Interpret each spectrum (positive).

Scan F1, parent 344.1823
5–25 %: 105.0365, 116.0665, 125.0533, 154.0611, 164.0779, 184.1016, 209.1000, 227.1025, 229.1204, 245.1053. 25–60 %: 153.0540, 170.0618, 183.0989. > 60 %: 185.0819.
Tentative composition C15H26N3O6+. This spectrum alone may not be enough to confirm it. Retention 2.4 min.

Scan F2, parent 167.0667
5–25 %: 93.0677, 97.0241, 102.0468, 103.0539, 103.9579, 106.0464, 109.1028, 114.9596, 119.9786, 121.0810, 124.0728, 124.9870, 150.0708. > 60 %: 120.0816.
Unassigned. Retention 0.8 min.

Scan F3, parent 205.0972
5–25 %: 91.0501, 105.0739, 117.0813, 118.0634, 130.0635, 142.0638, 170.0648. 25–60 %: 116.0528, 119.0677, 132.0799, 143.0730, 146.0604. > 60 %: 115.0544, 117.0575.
Candidate ion formulas, none certain: C11H13N2O2+ (45% of fragment height). If right, neutral C11H12N2O2, [M+H]+. If C11H13N2O2+: fragment formulas: 146.0604 C9H8NO+, 132.0799 C9H10N+, 115.0544 C9H7+, 91.0501 C2H7N2O2+. Retention 2.4 min.

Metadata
Acquired on: maXis
Study design: Swab samples were collected from a laptop surface and analysed by LC-MS/MS to profile surface chemistry.
This injection: run type: blank
Data set: laptop v3
Repository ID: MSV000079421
